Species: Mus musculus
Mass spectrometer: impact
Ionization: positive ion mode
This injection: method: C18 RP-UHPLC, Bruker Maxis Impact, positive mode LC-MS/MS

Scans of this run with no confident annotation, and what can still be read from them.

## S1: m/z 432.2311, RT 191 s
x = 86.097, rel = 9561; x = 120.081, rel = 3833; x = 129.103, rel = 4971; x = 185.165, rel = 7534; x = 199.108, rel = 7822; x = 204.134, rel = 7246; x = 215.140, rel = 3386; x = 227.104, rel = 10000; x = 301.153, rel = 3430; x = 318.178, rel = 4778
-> Low-mass fragments fit 86.097 C5H12N+. No confident formula. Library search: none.

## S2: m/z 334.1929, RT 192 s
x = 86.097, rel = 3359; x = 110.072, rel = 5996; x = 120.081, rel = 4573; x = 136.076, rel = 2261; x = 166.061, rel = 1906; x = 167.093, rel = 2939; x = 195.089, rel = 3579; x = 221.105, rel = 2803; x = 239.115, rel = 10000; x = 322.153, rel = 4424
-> Low-mass fragments fit 86.097 C5H12N+. No confident formula. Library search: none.

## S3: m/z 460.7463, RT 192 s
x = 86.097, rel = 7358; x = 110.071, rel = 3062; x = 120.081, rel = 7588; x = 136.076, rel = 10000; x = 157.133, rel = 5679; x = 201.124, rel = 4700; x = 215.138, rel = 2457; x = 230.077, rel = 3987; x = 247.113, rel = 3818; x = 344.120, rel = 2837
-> Low-mass fragments fit 86.097 C5H12N+. No confident formula. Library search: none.

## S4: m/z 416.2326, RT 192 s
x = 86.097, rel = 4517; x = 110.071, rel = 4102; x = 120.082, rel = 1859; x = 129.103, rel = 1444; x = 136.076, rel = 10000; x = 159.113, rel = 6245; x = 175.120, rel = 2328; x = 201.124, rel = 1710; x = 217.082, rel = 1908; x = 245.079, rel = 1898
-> Low-mass fragments fit 86.097 C5H12N+. No confident formula. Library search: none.

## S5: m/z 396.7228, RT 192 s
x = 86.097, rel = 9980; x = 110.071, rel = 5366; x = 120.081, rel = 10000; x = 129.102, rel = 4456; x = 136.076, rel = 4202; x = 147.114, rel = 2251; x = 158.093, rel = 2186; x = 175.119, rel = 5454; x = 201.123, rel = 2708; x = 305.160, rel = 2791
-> Low-mass fragments fit 86.097 C5H12N+. No confident formula. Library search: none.

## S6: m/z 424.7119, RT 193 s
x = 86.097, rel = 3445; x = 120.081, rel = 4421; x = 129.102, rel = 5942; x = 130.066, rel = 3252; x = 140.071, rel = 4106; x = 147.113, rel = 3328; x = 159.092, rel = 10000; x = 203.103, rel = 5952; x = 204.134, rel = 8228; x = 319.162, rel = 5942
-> Low-mass fragments fit 130.066 C9H8N+, 86.097 C5H12N+. No confident formula. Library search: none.

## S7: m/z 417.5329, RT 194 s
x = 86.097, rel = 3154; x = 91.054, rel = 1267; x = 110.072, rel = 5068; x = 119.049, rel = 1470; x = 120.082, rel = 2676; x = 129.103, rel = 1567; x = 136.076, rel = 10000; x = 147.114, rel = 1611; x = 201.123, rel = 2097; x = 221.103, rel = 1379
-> Low-mass fragments fit 91.054 C7H7+, 86.097 C5H12N+. No confident formula. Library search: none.

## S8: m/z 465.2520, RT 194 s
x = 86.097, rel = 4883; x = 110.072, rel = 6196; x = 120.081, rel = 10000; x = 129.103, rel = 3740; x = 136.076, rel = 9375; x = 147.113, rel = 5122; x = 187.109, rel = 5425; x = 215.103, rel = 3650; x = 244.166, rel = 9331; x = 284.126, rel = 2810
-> Low-mass fragments fit 86.097 C5H12N+. No confident formula. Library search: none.

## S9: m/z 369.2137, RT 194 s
x = 86.097, rel = 5747, ann = C5H12N+; x = 110.072, rel = 4436, ann = C5H8N3+; x = 120.081, rel = 7729; x = 129.101, rel = 3481; x = 130.087, rel = 2744, ann = C6H12NO2+; x = 136.076, rel = 10000; x = 143.118, rel = 2139; x = 147.114, rel = 2400; x = 173.130, rel = 4580, ann = C8H17N2O2+ (C9H12N2O3 lost); x = 204.134, rel = 3154, ann = C8H18N3O3+ (C9H11NO2 lost)
-> Ion formula probably C17H29N4O5+. (p = 0.69)

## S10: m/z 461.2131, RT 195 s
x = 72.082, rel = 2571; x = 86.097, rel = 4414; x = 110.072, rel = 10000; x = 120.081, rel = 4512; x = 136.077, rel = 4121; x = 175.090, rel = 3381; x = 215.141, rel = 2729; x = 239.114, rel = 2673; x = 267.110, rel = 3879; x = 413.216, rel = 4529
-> Low-mass fragments fit 86.097 C5H12N+, 72.082 C4H10N+. No confident formula. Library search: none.

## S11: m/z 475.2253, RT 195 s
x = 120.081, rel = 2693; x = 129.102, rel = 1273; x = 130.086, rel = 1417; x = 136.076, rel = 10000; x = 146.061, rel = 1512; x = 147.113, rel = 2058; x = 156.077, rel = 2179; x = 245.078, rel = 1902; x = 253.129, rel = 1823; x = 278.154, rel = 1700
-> No confident formula. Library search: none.

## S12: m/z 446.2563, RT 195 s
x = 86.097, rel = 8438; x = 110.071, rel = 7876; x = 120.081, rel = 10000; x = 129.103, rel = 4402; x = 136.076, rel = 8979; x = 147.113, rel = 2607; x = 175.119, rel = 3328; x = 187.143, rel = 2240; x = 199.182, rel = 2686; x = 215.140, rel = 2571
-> Low-mass fragments fit 86.097 C5H12N+. No confident formula. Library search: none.

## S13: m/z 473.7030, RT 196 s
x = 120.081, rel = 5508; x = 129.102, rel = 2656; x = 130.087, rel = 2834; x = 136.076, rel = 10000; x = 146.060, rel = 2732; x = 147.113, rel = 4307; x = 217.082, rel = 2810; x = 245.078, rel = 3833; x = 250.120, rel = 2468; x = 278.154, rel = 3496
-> No confident formula. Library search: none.

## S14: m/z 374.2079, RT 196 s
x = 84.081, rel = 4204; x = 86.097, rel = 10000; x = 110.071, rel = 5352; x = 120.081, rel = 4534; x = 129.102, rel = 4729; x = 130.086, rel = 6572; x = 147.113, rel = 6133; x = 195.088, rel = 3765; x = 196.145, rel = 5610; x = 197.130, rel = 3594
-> Low-mass fragments fit 86.097 C5H12N+, 84.081 C5H10N+. No confident formula. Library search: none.

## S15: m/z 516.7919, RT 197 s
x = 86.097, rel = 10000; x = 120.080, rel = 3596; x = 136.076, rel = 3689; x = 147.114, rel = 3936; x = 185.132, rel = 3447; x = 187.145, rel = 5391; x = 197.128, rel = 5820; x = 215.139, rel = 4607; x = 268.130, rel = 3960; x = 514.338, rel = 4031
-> Low-mass fragments fit 86.097 C5H12N+. No confident formula. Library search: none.

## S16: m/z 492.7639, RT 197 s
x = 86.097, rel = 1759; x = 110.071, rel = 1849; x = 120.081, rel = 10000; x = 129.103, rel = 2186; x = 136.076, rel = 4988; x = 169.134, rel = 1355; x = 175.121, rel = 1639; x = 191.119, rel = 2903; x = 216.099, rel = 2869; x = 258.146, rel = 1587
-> Low-mass fragments fit 86.097 C5H12N+. No confident formula. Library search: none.

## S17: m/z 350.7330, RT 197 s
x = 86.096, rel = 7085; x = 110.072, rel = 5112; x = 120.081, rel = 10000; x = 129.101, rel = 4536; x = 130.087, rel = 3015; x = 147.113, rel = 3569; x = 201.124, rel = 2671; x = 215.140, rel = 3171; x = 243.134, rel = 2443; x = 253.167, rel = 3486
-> Low-mass fragments fit 86.096 C5H12N+. No confident formula. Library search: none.

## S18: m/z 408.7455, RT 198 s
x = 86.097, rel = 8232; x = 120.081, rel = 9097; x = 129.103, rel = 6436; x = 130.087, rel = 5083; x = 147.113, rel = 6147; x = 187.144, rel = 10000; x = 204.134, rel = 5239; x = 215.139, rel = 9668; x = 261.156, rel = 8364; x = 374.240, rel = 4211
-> Low-mass fragments fit 86.097 C5H12N+. No confident formula. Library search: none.

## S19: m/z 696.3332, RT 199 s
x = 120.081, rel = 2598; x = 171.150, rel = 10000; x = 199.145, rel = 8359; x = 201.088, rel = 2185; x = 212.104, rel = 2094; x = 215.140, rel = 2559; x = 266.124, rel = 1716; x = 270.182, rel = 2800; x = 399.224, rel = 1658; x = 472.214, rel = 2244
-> No confident formula. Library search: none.

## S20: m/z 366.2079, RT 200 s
x = 86.096, rel = 2822, ann = C5H12N+; x = 110.071, rel = 2683; x = 120.081, rel = 10000; x = 129.103, rel = 4531; x = 136.076, rel = 4023; x = 159.092, rel = 3162, ann = C10H11N2+; x = 170.061, rel = 2615, ann = C11H8NO+ (C7H20N2O4 lost); x = 173.129, rel = 2051, ann = C8H17N2O2+ (C10H11NO3 lost); x = 175.119, rel = 3757; x = 217.082, rel = 1951, ann = C8H13N2O5+ (C10H15N lost)
-> Ion formula probably C18H28N3O5+. This scan alone may not settle the call. (p = 0.51).
Possible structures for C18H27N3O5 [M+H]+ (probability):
Leu-Ser-Phe, CC(C)CC(N)C(=O)NC(CO)C(=O)NC(Cc1ccccc1)C(=O)O 0.09
Ile-Ser-Phe, CCC(C)C(N)C(=O)NC(CO)C(=O)NC(Cc1ccccc1)C(=O)O 0.04
none of these 0.87

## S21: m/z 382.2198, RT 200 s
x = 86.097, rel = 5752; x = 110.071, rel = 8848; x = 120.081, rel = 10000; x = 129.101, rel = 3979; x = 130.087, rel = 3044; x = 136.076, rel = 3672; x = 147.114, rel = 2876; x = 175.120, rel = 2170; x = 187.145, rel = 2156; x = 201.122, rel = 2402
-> Low-mass fragments fit 86.097 C5H12N+. No confident formula. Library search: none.

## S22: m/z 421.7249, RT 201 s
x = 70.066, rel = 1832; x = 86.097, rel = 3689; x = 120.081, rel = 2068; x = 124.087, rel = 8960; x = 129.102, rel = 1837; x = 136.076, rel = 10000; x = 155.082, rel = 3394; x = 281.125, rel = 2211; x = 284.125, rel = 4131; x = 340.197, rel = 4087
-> Low-mass fragments fit 86.097 C5H12N+, 70.066 C4H8N+. No confident formula. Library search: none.

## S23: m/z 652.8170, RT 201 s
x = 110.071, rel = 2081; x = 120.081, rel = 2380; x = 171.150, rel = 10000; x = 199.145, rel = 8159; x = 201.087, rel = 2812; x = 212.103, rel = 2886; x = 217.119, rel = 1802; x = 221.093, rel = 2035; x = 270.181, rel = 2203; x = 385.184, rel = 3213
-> No confident formula. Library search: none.

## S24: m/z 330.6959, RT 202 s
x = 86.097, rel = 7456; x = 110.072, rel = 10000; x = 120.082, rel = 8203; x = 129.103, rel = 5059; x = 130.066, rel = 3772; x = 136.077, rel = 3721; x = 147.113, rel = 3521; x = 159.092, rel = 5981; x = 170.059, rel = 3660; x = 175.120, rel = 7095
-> Low-mass fragments fit 130.066 C9H8N+, 86.097 C5H12N+. No confident formula. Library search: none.

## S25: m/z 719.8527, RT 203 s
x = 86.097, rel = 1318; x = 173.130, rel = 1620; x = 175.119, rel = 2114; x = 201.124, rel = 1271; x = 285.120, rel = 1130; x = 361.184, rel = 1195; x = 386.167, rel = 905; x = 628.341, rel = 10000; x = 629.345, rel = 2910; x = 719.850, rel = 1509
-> Low-mass fragments fit 86.097 C5H12N+. No confident formula. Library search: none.

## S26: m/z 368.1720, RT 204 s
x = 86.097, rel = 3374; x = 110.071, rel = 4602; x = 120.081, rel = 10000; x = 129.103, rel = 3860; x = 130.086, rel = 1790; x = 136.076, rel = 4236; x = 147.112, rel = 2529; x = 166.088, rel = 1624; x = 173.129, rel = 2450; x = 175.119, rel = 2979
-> Low-mass fragments fit 86.097 C5H12N+. No confident formula. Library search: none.

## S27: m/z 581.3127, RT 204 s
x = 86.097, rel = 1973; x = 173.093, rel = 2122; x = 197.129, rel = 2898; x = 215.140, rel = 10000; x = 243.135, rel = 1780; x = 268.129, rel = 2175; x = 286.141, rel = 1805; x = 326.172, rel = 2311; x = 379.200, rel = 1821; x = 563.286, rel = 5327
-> Low-mass fragments fit 86.097 C5H12N+. No confident formula. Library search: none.

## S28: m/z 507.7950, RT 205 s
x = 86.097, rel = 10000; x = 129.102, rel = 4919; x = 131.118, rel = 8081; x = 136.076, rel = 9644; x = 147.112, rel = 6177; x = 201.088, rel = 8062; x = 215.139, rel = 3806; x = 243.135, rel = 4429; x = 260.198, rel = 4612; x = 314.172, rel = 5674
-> Low-mass fragments fit 86.097 C5H12N+. No confident formula. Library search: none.

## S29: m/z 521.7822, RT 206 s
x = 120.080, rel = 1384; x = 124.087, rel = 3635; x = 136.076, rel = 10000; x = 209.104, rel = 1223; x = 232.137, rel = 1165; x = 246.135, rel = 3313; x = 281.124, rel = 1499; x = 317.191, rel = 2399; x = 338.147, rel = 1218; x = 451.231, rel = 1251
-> No confident formula. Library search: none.

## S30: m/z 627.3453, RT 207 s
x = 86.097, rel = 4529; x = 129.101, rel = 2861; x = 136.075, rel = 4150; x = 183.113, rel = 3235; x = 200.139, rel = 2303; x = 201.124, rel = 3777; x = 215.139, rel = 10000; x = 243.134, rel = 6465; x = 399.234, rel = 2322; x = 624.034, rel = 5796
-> Low-mass fragments fit 86.097 C5H12N+. No confident formula. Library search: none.
